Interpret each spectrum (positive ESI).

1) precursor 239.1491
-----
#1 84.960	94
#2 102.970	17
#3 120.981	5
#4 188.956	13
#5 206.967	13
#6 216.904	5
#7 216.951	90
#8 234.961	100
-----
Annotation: Ion formula C10H23O6+; adduct and structure open. Some main peaks are unassigned, so the spectrum may be mixed. It comes off at 14 s.

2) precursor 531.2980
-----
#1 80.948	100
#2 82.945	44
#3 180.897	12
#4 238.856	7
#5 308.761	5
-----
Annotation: Ion formula probably C23H47O13+. A better scan would help confirm this. Some main peaks are unassigned, so the spectrum may be mixed. It comes off at 14 s.

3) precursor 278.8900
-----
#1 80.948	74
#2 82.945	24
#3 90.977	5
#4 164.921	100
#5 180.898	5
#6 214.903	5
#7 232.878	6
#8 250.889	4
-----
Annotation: Reads as inorganic or metal-containing ion. Estimated probability 0.80. It comes off at 15 s.

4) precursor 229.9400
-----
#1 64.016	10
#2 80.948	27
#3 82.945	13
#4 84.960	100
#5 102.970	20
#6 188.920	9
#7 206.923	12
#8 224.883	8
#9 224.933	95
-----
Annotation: Reads as inorganic or metal-containing ion. Estimated probability 0.80. It comes off at 15 s.

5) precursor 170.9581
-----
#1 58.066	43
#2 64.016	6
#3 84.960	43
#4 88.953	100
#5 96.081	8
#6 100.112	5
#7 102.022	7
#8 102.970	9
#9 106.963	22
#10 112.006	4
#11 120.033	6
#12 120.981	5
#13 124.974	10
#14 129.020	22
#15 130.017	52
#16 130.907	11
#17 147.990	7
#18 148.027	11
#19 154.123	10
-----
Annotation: Unknown. It comes off at 15 s.

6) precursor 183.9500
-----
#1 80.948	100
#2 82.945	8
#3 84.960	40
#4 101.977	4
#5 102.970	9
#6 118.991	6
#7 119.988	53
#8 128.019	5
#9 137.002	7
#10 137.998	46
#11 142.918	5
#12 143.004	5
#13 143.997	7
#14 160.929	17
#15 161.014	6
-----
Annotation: Reads as inorganic or metal-containing ion. Estimated probability 0.80. It comes off at 15 s.

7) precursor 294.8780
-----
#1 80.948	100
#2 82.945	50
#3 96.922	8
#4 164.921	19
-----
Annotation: Reads as inorganic or metal-containing ion. Estimated probability 0.80. It comes off at 16 s.

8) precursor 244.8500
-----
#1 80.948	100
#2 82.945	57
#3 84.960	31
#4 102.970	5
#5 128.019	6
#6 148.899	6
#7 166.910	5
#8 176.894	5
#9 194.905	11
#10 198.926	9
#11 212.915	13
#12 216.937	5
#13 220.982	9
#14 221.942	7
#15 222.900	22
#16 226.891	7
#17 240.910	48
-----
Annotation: Reads as inorganic or metal-containing ion. Estimated probability 0.80. It comes off at 17 s.

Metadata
Source given for the study: environmental samples
Instrument: Q Exactive
Preparation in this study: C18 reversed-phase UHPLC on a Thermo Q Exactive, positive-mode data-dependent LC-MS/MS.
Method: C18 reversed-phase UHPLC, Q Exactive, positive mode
Dataset: EMP 500 Metabolomics
Keywords: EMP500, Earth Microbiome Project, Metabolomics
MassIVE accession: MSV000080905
